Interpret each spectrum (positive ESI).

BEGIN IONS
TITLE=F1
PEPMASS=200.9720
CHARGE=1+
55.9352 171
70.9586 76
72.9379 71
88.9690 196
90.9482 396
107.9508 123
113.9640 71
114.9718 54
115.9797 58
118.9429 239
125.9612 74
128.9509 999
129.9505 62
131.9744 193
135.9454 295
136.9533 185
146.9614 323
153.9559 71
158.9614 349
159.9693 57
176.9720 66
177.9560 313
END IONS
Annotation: Reads as inorganic or metal-containing ion. Estimated probability 0.80. Retention 214 s.

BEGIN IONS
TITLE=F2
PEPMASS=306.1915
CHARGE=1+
57.0343 98 C3H5O+
59.0500 110 C3H7O+
67.0550 159 C5H7+
69.0706 157 C5H9+
71.0499 159 C4H7O+
73.0655 92 C4H9O+
83.0861 96 C6H11+
89.0603 86 C4H9O2+
95.0860 206 C7H11+
97.0652 448 C6H9O+
101.0603 173 C5H9O2+
107.0859 134 C8H11+
109.1017 113 C8H13+
111.0808 208 C7H11O+
113.0601 999 C6H9O2+
123.0808 103 C8H11O+
186.1495 85 C10H20NO2+
197.8907 113
237.8700 85
253.8807 129
254.8829 134
255.8812 252
END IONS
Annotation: Best ion formula, uncertain: C14H28NO6+. This scan alone may not settle the call. Estimated probability 0.74. Retention 200 s.

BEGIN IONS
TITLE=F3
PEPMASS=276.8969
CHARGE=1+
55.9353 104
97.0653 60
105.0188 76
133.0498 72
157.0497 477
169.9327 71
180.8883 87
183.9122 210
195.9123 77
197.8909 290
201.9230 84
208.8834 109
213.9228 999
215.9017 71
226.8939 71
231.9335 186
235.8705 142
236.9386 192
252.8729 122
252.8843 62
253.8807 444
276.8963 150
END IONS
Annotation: Reads as inorganic or metal-containing ion. Estimated probability 0.80. Retention 206 s.

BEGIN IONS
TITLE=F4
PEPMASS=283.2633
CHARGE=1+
55.0551 92 C4H7+
57.0707 250 C4H9+
69.0706 243 C5H9+
71.0864 182 C5H11+
73.0292 78 C3H5O2+
74.0971 999
81.0705 188 C6H9+
83.0863 175 C6H11+
85.1019 81 C6H13+
89.0603 241
93.0706 116 C7H9+
95.0859 301 C7H11+
97.0654 137 C6H9O+
97.1019 139 C7H13+
107.0861 131 C8H11+
109.1017 140 C8H13+
113.0603 86 C6H9O2+
121.1016 211 C9H13+
123.0809 138 C8H11O+
133.0863 121
135.1172 166 C10H15+
247.2421 96 C18H31+ loss of 2 H2O
END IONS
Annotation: Likely formula C18H34O2 ([M+H]+, ion C18H35O2+). Estimated probability 0.84. Retention 215 s.

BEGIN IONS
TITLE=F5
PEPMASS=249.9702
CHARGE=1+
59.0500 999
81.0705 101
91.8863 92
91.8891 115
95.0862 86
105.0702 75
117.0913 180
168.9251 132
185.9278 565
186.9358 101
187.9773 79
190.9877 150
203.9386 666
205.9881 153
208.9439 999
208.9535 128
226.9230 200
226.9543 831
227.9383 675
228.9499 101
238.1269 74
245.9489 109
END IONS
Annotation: Reads as inorganic or metal-containing ion. Estimated probability 0.80. Retention 162 s.

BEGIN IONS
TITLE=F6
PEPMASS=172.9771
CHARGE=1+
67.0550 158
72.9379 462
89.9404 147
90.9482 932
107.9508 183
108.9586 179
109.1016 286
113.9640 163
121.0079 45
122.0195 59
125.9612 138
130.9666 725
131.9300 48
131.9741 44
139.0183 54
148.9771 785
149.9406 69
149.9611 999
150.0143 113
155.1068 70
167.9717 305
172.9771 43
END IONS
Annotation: Reads as inorganic or metal-containing ion. Estimated probability 0.80. Retention 186 s.

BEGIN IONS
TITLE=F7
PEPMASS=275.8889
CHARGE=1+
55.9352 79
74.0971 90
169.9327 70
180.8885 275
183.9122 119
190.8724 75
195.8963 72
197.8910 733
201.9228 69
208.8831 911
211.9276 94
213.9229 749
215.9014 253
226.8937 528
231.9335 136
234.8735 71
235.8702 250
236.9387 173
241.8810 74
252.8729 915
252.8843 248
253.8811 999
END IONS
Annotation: Reads as inorganic or metal-containing ion. Estimated probability 0.80. Retention 178 s.

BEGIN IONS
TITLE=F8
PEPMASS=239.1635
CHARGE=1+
57.0707 435 C4H9+
71.0863 283 C5H11+
73.0291 190 C3H5O2+
81.0705 241 C6H9+
85.1018 185 C6H13+
89.0603 934
93.0705 193 C7H9+
95.0860 400 C7H11+
97.1017 183 C7H13+
107.0861 180 C8H11+
109.1015 261 C8H13+
121.0650 203 C8H9O+
121.1015 238 C9H13+
123.0807 999 C8H11O+
133.0862 414
163.0754 290
163.1119 343 C11H15O+ loss of C3H8O2
175.9608 693
176.9723 216
195.1228 263
198.9764 177
222.1465 240
END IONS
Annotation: Best ion formula, uncertain: C14H23O3+. Estimated probability 0.68. Retention 199 s.

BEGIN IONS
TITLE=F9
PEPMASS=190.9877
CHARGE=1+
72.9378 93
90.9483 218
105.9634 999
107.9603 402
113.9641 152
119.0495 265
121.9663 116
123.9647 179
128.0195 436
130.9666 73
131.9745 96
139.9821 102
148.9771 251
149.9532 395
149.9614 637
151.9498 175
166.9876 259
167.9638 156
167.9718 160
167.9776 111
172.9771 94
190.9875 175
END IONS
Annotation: Reads as inorganic or metal-containing ion. Estimated probability 0.80. Retention 194 s.

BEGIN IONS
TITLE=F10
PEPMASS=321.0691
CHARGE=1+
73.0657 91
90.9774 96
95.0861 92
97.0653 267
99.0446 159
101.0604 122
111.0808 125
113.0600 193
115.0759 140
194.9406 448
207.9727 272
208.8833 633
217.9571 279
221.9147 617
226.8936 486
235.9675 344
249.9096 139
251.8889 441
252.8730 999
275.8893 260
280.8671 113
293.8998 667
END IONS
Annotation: Reads as inorganic or metal-containing ion. Estimated probability 0.65. Retention 198 s.

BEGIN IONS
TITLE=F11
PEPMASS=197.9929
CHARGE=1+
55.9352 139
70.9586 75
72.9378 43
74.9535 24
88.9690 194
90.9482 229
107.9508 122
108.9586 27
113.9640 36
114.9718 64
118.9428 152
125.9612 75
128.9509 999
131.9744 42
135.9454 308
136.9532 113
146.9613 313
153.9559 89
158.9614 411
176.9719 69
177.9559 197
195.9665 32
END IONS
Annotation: Reads as inorganic or metal-containing ion. Estimated probability 0.80. Retention 167 s.

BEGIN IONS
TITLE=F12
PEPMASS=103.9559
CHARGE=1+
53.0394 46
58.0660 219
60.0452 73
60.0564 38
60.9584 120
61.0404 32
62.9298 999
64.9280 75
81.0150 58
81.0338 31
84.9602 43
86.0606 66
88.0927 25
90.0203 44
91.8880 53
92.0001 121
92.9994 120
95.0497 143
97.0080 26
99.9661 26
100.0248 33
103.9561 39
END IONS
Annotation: Formula: undetermined. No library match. Retention 161 s.

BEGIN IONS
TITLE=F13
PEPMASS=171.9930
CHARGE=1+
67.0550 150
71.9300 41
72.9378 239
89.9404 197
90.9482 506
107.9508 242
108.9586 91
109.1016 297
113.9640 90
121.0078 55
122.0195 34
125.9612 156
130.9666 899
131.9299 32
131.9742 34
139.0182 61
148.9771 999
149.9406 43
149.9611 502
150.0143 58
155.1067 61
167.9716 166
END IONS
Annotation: Reads as inorganic or metal-containing ion. Estimated probability 0.80. Retention 194 s.

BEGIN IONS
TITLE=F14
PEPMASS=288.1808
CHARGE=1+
57.0708 121 C4H9+
67.0550 142 C5H7+
69.0705 158 C5H9+
81.0705 182 C6H9+
84.9603 238
90.9773 141
93.0705 180 C7H9+
95.0861 376 C7H11+
97.0653 349 C6H9O+
99.0446 304 C5H7O2+
101.0602 202 C5H9O2+
109.1015 116 C8H13+
111.0809 326 C7H11O+
113.0601 185 C6H9O2+
115.0755 115 C6H11O2+
123.0807 339 C8H11O+
137.0961 115 C9H13O+
219.8979 176
220.9053 144
237.9085 999
255.9191 178
265.9033 341
END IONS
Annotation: Best ion formula, uncertain: C14H26NO5+. Estimated probability 0.82. Retention 208 s.

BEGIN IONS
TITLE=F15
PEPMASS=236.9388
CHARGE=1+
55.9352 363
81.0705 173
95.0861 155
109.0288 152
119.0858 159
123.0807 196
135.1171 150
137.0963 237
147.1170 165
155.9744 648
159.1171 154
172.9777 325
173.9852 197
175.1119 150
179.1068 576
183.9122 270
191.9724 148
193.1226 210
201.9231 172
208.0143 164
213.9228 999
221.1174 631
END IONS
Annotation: Formula: undetermined. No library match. Retention 207 s.

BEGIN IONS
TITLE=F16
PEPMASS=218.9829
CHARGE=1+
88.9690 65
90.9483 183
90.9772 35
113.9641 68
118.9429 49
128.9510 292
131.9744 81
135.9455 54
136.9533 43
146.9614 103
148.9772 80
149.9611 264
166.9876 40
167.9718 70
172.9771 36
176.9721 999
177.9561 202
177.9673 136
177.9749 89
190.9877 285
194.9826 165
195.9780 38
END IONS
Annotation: Reads as inorganic or metal-containing ion. Estimated probability 0.80. Retention 193 s.

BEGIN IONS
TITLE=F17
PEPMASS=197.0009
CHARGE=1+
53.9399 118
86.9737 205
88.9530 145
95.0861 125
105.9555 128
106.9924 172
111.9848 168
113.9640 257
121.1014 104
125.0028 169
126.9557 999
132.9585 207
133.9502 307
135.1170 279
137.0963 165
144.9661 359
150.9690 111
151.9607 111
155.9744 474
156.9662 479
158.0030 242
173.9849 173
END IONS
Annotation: Reads as inorganic or metal-containing ion. Estimated probability 0.80. Retention 180 s.

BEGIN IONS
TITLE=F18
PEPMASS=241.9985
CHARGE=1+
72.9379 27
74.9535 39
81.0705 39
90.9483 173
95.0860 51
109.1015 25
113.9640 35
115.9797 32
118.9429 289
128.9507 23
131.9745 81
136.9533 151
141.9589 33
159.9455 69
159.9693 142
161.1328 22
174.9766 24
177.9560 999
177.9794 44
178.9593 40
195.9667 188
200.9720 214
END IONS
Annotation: Reads as inorganic or metal-containing ion. Estimated probability 0.80. Retention 204 s.

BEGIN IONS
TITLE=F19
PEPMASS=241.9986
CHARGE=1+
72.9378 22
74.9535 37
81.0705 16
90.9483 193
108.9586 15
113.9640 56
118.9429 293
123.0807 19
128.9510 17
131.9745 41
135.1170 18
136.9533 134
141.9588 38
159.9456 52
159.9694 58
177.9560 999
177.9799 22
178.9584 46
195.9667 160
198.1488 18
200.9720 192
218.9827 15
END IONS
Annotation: Reads as inorganic or metal-containing ion. Estimated probability 0.80. Retention 178 s.

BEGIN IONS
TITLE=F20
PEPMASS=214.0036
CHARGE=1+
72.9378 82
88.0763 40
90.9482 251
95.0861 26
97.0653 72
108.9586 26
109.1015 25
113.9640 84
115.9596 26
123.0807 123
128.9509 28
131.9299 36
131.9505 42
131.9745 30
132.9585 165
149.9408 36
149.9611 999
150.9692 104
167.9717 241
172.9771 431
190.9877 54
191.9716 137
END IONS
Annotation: Reads as inorganic or metal-containing ion. Estimated probability 0.80. Retention 198 s.

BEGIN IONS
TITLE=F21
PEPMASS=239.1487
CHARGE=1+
57.0707 420 C4H9+
67.0550 113 C5H7+
69.0706 136 C5H9+
71.0862 264 C5H11+
73.0292 234 C3H5O2+
81.0705 225 C6H9+
88.9529 164
89.0602 999 C4H9O2+
95.0862 375 C7H11+
107.0858 108 C8H11+
109.0653 115 C7H9O+
109.1015 227 C8H13+
116.9475 188
119.0858 139 C9H11+
121.1016 183 C9H13+
123.0807 318 C8H11O+
133.0860 424 C6H13O3+
163.0755 123
175.9607 617
176.9722 154
195.1230 210 C8H19O5+ loss of C2H4O
198.9767 111
END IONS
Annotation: Tentatively pentaethylene glycol, OCCOCCOCCOCCOCCO or a related isomer (C10H22O6, [M+H]+). Estimated probability 0.58. Retention 176 s.
Chance of each structure for C10H22O6 [M+H]+: pentaethylene glycol, OCCOCCOCCOCCOCCO: 43% | other: 57%

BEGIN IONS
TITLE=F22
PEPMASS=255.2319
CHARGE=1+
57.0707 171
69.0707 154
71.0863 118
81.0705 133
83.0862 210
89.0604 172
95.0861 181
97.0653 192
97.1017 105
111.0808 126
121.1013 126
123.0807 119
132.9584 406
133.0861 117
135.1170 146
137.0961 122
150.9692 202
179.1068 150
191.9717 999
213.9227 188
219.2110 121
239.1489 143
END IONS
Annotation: Composition C16H31O2+; not identified further. Much of the strong signal is not assigned to this ion. Retention 190 s.

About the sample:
Acquired on: Q Exactive
Study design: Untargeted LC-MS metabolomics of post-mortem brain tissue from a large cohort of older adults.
Run type: blank
Study: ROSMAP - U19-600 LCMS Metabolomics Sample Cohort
